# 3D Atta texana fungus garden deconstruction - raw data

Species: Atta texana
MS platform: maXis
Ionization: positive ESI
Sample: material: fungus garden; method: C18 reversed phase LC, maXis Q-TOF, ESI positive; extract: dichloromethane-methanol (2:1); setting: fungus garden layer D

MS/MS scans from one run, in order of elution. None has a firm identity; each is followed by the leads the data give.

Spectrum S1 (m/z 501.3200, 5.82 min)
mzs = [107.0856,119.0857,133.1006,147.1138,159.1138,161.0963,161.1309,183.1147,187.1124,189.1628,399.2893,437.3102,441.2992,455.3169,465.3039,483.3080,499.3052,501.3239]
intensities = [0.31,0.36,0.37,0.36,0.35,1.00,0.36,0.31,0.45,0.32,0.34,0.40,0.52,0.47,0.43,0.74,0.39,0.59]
Neutral losses: H2O to 483.3080, C2H4O2 to 441.2992. Small ions: 119.0857 C9H11+, 107.0856 C8H11+. Candidate ion formulas, none certain: C28H46NaO6+ 0.26. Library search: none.

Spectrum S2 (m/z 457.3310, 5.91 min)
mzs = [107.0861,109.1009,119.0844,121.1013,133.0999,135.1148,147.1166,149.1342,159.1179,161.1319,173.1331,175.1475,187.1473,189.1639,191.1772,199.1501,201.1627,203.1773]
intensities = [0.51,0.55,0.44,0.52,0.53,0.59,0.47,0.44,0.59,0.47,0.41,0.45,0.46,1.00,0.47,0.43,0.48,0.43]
Ion formula C29H45O4+; adduct and structure open.

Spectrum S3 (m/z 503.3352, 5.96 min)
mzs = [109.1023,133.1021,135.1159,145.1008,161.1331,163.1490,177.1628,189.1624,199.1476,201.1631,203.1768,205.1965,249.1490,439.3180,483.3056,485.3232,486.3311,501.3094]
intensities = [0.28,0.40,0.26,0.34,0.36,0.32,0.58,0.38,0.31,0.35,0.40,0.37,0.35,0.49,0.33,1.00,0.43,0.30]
Tentative composition C30H47O6+. Estimated probability 0.89.
Ranked candidates for C30H46O6 [M+H]+: 3,4-Secocucurbita-4,24-diene-3,26,29-trioic acid, CC(=CCCC(C)C1CCC2(C)C3CCC(=C(C)C(=O)O)C(CCC(=O)O)C3(C)CCC12C)C(=O)O: 15%; not listed: 85%
Assigned peaks: 161.1331 = C12H17+; 177.1628 = C13H21+; 199.1476 = C15H19+; 201.1631 = C15H21+; 249.1490 = C15H21O3+; 439.3180 = C29H43O3+ (CH2O2 + H2O lost); 485.3232 = C30H45O5+ (H2O lost); 486.3311 = C30H46O5+•

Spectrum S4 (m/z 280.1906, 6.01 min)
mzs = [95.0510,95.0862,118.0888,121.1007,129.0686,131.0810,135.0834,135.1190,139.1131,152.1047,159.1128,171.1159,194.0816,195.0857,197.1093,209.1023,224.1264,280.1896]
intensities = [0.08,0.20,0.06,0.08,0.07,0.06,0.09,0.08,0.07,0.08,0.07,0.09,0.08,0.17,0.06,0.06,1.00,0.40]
Ion formula C16H26NO3+; adduct and structure open.

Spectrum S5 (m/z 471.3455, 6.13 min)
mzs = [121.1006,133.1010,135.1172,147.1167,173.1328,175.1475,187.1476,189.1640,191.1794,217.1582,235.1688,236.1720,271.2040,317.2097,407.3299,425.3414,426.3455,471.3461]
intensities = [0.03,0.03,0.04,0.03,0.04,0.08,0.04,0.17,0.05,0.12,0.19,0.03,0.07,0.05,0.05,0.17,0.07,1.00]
Likely enoxolone, CC1(C(=O)O)CCC2(C)CCC3(C)C(=CC(=O)C4C5(C)CCC(O)C(C)(C)C5CCC43C)C2C1 (C30H46O4, [M+H]+). Class: Prenol lipids. Estimated probability 0.87.
Ranked candidates for C30H46O4 [M+H]+: enoxolone, CC1(C(=O)O)CCC2(C)CCC3(C)C(=CC(=O)C4C5(C)CCC(O)C(C)(C)C5CCC43C)C2C1: 87%; not listed: 13%
Assigned peaks: 147.1167 = C11H15+; 173.1328 = C13H17+; 175.1475 = C13H19+; 187.1476 = C14H19+; 189.1640 = C14H21+; 191.1794 = C14H23+; 217.1582 = C15H21O+; 235.1688 = C15H23O2+; 271.2040 = C19H27O+; 317.2097 = C20H29O3+; 407.3299 = C29H43O+ (CH2O2 + H2O lost); 425.3414 = C29H45O2+ (CH2O2 lost); 471.3461 = C30H47O4+ precursor

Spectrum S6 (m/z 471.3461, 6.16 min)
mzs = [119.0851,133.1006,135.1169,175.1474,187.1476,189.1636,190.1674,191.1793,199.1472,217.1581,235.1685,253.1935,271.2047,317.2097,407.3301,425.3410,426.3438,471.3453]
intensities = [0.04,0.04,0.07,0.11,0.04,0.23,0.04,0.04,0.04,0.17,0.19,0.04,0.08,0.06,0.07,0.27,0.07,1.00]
Likely enoxolone, CC1(C(=O)O)CCC2(C)CCC3(C)C(=CC(=O)C4C5(C)CCC(O)C(C)(C)C5CCC43C)C2C1 (C30H46O4, [M+H]+). Class: Prenol lipids. Estimated probability 0.86.
Ranked candidates for C30H46O4 [M+H]+: enoxolone, CC1(C(=O)O)CCC2(C)CCC3(C)C(=CC(=O)C4C5(C)CCC(O)C(C)(C)C5CCC43C)C2C1: 86%; not listed: 14%
Assigned peaks: 119.0851 = C9H11+; 175.1474 = C13H19+; 187.1476 = C14H19+; 189.1636 = C14H21+; 191.1793 = C14H23+; 199.1472 = C15H19+; 217.1581 = C15H21O+; 235.1685 = C15H23O2+; 253.1935 = C19H25+; 271.2047 = C19H27O+; 317.2097 = C20H29O3+; 407.3301 = C29H43O+ (CH2O2 + H2O lost); 425.3410 = C29H45O2+ (CH2O2 lost); 471.3453 = C30H47O4+ precursor

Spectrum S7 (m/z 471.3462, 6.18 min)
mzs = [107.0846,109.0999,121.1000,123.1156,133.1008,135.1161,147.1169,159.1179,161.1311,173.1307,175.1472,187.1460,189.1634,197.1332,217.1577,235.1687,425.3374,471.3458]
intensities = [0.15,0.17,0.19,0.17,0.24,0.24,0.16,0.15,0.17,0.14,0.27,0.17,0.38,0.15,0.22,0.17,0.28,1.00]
Tentatively enoxolone, CC1(C(=O)O)CCC2(C)CCC3(C)C(=CC(=O)C4C5(C)CCC(O)C(C)(C)C5CCC43C)C2C1 (C30H46O4, [M+H]+). Estimated probability 0.51.
Ranked candidates for C30H46O4 [M+H]+: enoxolone, CC1(C(=O)O)CCC2(C)CCC3(C)C(=CC(=O)C4C5(C)CCC(O)C(C)(C)C5CCC43C)C2C1: 51%; CC1(C)CCC2(C(=O)O)CCC3(C)C(=CC(=O)C4C5(C)CCC(O)C(C)(C)C5CCC43C)C2C1: 10%; Obtusilin, CC1CCC2(C(=O)O)CCC3(C)C(=CC(=O)C4C5(C)CCC(O)C(C)(C)C5CCC43C)C2C1C: 8%; CC1(C(=O)O)CCC2(C)CCC3(C)C(=CC(=O)C4C5(C)C(O)CCC(C)(C)C5CCC43C)C2C1: 4%; not listed: 27%
Assigned peaks: 107.0846 = C8H11+; 147.1169 = C11H15+; 175.1472 = C13H19+; 189.1634 = C14H21+; 197.1332 = C15H17+; 217.1577 = C15H21O+; 235.1687 = C15H23O2+; 471.3458 = C30H47O4+ precursor

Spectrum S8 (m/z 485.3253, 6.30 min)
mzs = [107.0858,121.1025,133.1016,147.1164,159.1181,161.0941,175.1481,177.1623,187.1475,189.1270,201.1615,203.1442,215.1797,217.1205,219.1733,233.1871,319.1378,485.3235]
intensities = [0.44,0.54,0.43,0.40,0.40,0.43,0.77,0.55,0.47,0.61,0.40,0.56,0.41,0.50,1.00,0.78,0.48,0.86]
Ion formula C30H45O5+; adduct and structure open.

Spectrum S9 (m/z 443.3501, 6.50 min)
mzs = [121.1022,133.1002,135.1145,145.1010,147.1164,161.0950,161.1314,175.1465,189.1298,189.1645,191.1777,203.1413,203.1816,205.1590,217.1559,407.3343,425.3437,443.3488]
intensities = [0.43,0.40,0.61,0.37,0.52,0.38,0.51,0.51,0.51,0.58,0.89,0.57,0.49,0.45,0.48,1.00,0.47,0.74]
Small ions: 147.1164 C11H15+. No confident formula. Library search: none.

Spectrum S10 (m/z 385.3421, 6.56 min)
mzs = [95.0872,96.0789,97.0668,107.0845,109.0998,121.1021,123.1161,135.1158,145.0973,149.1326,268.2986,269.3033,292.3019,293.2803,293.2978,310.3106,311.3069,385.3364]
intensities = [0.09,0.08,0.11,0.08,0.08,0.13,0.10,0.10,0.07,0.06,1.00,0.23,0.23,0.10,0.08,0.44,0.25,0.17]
Tentative composition C22H45N2O3+. This scan alone may not settle the call. Estimated probability 0.79.
Assigned peaks: 107.0845 = C8H11+; 123.1161 = C9H15+; 149.1326 = C11H17+; 268.2986 = C18H38N+; 310.3106 = C20H40NO+ (C2H5NO2 lost); 311.3069 = C19H39N2O+ (C3H6O2 lost)

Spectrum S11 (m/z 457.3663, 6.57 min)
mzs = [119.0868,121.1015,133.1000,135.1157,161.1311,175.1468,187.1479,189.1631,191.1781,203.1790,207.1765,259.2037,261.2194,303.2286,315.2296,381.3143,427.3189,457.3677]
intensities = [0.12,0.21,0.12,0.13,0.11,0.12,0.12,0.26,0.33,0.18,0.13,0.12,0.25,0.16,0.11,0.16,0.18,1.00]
Ion formula C30H49O3+; adduct and structure open.

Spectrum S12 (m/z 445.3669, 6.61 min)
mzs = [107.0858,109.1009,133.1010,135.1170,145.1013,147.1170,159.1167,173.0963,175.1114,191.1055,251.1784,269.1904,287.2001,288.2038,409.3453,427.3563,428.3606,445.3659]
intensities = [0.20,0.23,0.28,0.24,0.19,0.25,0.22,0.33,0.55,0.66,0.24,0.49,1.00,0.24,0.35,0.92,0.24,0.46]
Likely formula C29H48O3 ([M+H]+, ion C29H49O3+). Class: Steroids and steroid derivatives. Estimated probability 0.85.
Assigned peaks: 107.0858 = C8H11+; 109.1009 = C8H13+; 147.1170 = C11H15+; 159.1167 = C12H15+; 173.0963 = C12H13O+; 175.1114 = C12H15O+; 287.2001 = C19H27O2+; 409.3453 = C29H45O+ (2 H2O lost); 427.3563 = C29H47O2+ (H2O lost); 445.3659 = C29H49O3+ precursor

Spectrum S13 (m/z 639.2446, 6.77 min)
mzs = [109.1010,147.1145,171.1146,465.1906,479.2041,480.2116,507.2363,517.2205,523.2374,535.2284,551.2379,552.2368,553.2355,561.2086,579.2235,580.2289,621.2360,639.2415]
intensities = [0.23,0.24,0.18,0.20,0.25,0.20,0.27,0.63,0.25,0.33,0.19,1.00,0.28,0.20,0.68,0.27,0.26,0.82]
Likely formula C35H34N4O8 ([M+H]+, ion C35H35N4O8+). Class: Tetrapyrroles and derivatives. Estimated probability 0.89.
Assigned peaks: 109.1010 = C8H13+; 480.2116 = C26H30N3O6+; 523.2374 = C33H33NO5+•; 552.2368 = C34H34NO6+ (CHN3O2 lost); 553.2355 = C33H33N2O6+ (C2H2N2O2 lost); 561.2086 = C30H31N3O8+•; 579.2235 = C33H31N4O6+ (C2H4O2 lost); 621.2360 = C35H33N4O7+ (H2O lost); 639.2415 = C35H35N4O8+ precursor

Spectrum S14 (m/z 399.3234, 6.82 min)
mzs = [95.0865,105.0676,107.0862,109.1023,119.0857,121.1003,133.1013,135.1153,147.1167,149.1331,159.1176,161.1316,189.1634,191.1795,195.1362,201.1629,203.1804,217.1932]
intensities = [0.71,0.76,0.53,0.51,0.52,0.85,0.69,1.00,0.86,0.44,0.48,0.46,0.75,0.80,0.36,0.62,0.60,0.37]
Tentative composition C27H43O2+.

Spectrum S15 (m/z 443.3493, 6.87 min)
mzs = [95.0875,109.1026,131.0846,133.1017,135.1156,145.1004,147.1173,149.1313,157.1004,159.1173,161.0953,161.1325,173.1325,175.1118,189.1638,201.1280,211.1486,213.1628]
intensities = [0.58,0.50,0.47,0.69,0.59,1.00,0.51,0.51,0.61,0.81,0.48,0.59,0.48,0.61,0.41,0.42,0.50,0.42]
Small ions: 173.1325 C13H17+, 161.1325 C12H17+, 159.1173 C12H15+, 157.1004 C12H13+, 147.1173 C11H15+, 131.0846 C10H11+. Candidate ion formulas, none certain: C29H47O3+ 0.16. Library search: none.

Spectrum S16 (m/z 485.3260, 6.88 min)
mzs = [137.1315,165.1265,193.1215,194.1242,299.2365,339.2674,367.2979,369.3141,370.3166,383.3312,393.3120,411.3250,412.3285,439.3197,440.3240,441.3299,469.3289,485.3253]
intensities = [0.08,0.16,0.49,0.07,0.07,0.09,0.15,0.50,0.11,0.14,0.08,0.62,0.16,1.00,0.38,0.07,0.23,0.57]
Likely formula C30H44O5 ([M+H]+, ion C30H45O5+). Estimated probability 0.88.
Ranked candidates for C30H44O5 [M+H]+: CC1(C(=O)O)CCC2(C)CCC3(C)C(=CC(=O)C4C5(C)CCCC(C)(C(=O)O)C5CCC43C)C2C1: 10%; C=C(C)C1CCC2(C(=O)O)CCC3(C)C(CCC4C5(C)CC(=O)OC(=O)C(C)(C)C5CCC43C)C12: 6%; not listed: 84%
Assigned peaks: 137.1315 = C10H17+; 165.1265 = C11H17O+; 193.1215 = C12H17O2+; 299.2365 = C21H31O+; 339.2674 = C24H35O+; 367.2979 = C26H39O+; 369.3141 = C26H41O+; 383.3312 = C27H43O+; 411.3250 = C28H43O2+ (C2H2O3 lost); 439.3197 = C29H43O3+ (CH2O2 lost); 485.3253 = C30H45O5+ precursor

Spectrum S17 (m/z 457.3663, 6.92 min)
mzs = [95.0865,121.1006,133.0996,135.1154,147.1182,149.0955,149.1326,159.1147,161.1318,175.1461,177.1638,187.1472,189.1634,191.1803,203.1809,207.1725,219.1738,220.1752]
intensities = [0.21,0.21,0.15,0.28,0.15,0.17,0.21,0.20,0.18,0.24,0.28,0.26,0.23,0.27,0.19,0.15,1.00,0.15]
Ion formula C30H49O3+; adduct and structure open. This scan alone may not settle the call. Estimated probability 0.98.
Assigned peaks: 149.0955 = C10H13O+; 149.1326 = C11H17+; 161.1318 = C12H17+; 177.1638 = C13H21+; 187.1472 = C14H19+; 189.1634 = C14H21+; 191.1803 = C14H23+; 219.1738 = C15H23O+

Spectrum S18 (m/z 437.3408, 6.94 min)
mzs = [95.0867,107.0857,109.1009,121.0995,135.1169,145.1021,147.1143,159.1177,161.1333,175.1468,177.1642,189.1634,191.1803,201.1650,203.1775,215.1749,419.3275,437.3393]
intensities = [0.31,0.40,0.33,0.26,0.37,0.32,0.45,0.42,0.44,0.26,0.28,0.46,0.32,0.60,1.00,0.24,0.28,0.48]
Ion formula C30H45O2+; adduct and structure open.

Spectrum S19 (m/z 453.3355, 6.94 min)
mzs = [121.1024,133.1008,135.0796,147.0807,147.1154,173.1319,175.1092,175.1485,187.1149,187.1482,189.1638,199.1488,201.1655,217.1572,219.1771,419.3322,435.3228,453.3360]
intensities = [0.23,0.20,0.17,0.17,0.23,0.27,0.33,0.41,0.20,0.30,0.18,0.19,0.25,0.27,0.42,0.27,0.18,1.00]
Ion formula C30H45O3+; adduct and structure open.

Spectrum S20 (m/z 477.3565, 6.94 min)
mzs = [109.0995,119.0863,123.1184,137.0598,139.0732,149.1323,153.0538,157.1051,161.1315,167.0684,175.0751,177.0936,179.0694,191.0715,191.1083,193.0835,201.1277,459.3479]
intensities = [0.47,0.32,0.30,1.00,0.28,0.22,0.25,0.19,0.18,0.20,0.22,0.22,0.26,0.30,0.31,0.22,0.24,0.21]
Ion formula C29H49O5+; adduct and structure open.

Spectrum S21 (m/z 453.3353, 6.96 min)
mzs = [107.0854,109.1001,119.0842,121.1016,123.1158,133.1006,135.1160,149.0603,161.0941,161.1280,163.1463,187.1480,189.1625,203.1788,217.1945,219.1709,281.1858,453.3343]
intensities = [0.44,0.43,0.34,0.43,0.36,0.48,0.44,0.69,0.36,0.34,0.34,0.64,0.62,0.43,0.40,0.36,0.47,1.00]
Ion formula C30H45O3+; adduct and structure open.

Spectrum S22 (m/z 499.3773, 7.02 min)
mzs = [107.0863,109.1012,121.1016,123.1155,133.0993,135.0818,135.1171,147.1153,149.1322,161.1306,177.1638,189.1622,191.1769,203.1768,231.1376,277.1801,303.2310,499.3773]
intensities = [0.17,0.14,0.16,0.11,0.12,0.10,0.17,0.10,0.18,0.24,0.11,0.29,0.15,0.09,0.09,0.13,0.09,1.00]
Ion formula C32H51O4+; adduct and structure open.

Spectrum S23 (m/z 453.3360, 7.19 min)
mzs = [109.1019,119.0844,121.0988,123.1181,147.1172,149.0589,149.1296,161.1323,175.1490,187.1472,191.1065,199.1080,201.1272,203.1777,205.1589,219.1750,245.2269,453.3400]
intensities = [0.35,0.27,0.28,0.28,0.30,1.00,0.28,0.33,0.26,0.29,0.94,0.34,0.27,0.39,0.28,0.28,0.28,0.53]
Small ions: 161.1323 C12H17+, 147.1172 C11H15+, 109.1019 C8H13+. No confident formula. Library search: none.

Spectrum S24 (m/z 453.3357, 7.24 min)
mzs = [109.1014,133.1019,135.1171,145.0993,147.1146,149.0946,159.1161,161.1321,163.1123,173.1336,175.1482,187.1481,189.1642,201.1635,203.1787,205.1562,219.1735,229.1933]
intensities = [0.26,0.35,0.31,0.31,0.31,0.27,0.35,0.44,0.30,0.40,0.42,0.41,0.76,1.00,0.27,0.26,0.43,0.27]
[M+H-H2O]+ of C30H46O4; a weak lead is C=C(C)C1CCC2(C(=O)O)CCC3(C)C(CCC4C5(C)CCC(=O)C(C)(C)C5C(O)CC43C)C12 or something close to it. Class: Prenol lipids. Estimated probability 0.53.
Ranked candidates: C=C(C)C1CCC2(C(=O)O)CCC3(C)C(CCC4C5(C)CCC(=O)C(C)(C)C5C(O)CC43C)C12 as [M+H-H2O]+: 33%; CC(C)C1C2CC3(CCC4(C)C(=CCC5C6(C)CCC(=O)C(C)(C)C6CCC54C)C13)C(=O)O2 as [M+H]+: 4%; not listed: 63%
Assigned peaks: 109.1014 = C8H13+; 159.1161 = C12H15+; 161.1321 = C12H17+; 163.1123 = C11H15O+; 175.1482 = C13H19+; 187.1481 = C14H19+; 189.1642 = C14H21+; 201.1635 = C15H21+; 203.1787 = C15H23+; 219.1735 = C15H23O+

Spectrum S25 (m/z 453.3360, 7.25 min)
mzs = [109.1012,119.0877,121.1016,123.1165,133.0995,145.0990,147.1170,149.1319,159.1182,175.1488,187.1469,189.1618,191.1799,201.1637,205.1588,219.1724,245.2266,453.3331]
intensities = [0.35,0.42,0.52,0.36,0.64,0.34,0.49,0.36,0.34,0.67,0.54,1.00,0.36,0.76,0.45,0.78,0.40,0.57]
Ion formula C30H45O3+; adduct and structure open.
